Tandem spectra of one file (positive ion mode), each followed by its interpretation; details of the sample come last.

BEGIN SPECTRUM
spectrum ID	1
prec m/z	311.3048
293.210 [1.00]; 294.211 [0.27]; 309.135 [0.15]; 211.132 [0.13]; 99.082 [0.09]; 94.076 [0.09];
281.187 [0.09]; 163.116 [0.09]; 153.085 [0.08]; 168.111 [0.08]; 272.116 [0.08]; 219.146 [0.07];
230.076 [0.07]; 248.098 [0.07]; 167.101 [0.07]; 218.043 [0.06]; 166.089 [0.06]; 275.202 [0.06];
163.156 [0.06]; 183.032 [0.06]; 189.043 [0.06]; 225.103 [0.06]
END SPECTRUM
Ion formula probably C19H39N2O+. The call may need more than this one scan. Some main peaks are unassigned, so the spectrum may be mixed. RT = 290 s

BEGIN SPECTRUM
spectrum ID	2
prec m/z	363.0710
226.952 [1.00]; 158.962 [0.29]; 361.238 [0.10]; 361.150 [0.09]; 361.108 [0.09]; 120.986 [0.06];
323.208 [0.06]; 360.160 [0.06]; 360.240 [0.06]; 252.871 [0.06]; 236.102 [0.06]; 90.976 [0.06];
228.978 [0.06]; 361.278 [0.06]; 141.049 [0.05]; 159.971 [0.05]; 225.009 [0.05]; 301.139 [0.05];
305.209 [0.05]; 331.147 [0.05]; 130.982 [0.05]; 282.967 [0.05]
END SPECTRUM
Reads as inorganic or metal-containing ion. This scan alone may not settle the call. RT = 688 s

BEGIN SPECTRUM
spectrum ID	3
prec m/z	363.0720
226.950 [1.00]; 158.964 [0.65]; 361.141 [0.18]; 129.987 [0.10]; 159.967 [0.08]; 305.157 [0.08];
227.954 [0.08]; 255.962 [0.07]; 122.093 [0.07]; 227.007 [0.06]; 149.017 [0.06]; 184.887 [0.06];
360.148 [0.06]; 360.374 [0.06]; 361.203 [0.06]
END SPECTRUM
Reads as inorganic or metal-containing ion. RT = 690 s

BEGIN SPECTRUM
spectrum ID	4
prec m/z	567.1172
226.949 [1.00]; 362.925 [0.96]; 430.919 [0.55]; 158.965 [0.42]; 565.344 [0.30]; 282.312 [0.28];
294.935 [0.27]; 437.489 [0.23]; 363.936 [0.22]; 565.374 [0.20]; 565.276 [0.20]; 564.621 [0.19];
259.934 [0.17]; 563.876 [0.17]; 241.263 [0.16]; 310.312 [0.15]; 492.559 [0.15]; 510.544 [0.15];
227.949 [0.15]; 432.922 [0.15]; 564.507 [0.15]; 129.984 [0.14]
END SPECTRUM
Reads as inorganic or metal-containing ion. This scan alone may not settle the call. RT = 714 s

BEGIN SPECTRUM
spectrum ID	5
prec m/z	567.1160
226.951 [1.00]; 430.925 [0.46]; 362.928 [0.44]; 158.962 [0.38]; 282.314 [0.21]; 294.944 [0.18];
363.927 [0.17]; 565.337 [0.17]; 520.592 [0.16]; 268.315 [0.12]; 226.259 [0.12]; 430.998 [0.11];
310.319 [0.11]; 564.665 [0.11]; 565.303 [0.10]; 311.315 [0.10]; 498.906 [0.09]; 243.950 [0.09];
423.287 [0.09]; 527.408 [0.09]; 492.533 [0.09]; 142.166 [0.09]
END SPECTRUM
Reads as inorganic or metal-containing ion. This scan alone may not settle the call. RT = 715 s

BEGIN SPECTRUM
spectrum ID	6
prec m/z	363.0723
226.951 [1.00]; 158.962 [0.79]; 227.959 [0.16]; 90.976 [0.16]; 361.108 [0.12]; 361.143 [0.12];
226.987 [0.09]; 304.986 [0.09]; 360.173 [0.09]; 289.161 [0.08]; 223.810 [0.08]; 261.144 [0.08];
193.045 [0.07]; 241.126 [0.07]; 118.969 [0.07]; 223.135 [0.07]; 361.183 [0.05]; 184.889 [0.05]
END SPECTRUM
Reads as inorganic or metal-containing ion. RT = 721 s

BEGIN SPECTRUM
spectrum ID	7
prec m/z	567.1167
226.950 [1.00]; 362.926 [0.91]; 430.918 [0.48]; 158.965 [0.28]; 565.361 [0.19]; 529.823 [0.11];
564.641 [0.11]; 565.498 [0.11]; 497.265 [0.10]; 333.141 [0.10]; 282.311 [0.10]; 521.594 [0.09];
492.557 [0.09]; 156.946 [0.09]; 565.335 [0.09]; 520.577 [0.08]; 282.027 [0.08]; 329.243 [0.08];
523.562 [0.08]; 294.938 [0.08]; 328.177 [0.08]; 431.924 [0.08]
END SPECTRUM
Reads as inorganic or metal-containing ion. This scan alone may not settle the call. RT = 745 s

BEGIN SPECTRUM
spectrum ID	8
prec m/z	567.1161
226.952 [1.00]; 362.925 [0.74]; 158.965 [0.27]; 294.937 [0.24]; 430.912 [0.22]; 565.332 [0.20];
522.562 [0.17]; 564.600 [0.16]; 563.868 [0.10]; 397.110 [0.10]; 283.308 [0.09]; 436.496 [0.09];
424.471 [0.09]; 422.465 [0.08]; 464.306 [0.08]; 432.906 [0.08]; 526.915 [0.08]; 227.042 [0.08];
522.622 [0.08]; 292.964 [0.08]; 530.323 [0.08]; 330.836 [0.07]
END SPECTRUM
Reads as inorganic or metal-containing ion. This scan alone may not settle the call. RT = 746 s

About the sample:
Sample origin: Cyanobacteria
Instrument: maXis
Study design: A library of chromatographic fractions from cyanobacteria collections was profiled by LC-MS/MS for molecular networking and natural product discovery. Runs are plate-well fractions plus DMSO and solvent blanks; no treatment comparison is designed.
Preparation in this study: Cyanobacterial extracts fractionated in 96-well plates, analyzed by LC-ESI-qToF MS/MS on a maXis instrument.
Method: LC-ESI-qToF MS/MS, maXis
Study: Cyanobacteria
Accession: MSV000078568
